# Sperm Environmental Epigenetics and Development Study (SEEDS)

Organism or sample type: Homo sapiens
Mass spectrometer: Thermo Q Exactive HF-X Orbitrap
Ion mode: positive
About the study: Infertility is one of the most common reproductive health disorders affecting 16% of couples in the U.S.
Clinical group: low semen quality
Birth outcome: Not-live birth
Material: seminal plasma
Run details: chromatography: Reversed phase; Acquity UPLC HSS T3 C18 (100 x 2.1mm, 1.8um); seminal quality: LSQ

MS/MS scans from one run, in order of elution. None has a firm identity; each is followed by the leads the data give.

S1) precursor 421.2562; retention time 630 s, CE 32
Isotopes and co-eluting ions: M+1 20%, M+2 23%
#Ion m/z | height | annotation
421.2542 | 100 | C22H38NaO6+ precursor
403.2453 | 16 | C22H36NaO5+ (H2O lost)
389.1628 | 5 | 
291.0898 | 3 | 
266.2153 | 1 | 
205.1255 | 2 | 
Call: Ion formula probably C22H38NaO6+. Confidence 0.81.

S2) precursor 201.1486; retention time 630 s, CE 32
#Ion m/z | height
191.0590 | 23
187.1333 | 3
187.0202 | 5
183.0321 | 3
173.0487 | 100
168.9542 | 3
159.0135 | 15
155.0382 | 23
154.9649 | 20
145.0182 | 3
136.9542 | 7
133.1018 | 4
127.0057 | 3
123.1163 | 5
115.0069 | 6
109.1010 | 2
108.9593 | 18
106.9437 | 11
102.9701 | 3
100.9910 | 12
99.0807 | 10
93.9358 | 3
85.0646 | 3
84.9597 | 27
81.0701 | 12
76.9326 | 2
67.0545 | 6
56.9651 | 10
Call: By mass alone: 99.0807 C6H11O+, 81.0701 C6H9+, 67.0545 C5H7+. No formula scored well. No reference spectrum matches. The spectrum may be mixed.

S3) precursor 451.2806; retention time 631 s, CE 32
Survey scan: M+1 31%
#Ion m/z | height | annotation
451.2834 | 100 | C24H39N2O6+ precursor
434.2537 | 5 | C24H36NO6+ (NH3 lost)
433.2903 | 3 | 
388.2489 | 8 | C23H34NO4+ (CH5NO2 lost)
362.2714 | 3 | 
147.1181 | 2 | 
Call: Ion formula probably C24H39N2O6+. Confidence 0.88.

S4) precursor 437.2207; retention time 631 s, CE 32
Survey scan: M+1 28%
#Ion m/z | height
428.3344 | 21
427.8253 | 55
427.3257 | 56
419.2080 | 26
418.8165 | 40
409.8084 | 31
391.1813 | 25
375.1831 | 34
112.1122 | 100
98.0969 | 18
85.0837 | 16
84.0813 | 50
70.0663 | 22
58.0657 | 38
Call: By mass alone: 112.1122 C7H14N+, 98.0969 C6H12N+, 84.0813 C5H10N+, 58.0657 C3H8N+. No formula scored well. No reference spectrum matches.

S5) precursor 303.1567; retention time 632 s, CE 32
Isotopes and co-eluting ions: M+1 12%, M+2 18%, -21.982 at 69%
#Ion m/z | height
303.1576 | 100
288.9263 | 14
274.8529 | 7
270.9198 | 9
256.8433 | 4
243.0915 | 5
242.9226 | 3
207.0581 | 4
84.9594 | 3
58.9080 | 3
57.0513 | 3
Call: The ion is C16H24NaO4+. Another ion of the same compound would help confirm this.

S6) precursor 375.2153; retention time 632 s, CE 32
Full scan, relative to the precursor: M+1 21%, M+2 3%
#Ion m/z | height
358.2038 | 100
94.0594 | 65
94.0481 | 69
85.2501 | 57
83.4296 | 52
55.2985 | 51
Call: Ion formula probably C20H32NaO5+. This scan alone may not settle the call. Some main peaks are unassigned, so the spectrum may be mixed.

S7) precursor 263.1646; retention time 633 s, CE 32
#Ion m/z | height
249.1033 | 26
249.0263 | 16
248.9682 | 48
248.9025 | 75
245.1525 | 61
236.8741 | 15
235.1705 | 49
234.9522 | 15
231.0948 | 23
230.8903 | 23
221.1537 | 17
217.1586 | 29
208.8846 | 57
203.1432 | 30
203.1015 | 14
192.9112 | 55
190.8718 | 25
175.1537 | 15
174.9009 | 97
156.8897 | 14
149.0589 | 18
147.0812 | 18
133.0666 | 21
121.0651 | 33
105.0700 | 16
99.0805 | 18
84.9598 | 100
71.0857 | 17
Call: Losses from the precursor: CO to 235.1705. By mass alone: 121.0651 C8H9O+, 105.0700 C8H9+, 99.0805 C6H11O+, 71.0857 C5H11+. No formula scored well. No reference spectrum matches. The spectrum may be mixed.

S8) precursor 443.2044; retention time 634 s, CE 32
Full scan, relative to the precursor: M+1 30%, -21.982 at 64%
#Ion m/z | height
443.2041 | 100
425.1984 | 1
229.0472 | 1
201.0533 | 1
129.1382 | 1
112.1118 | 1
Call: Ion formula probably C23H32NaO7+.
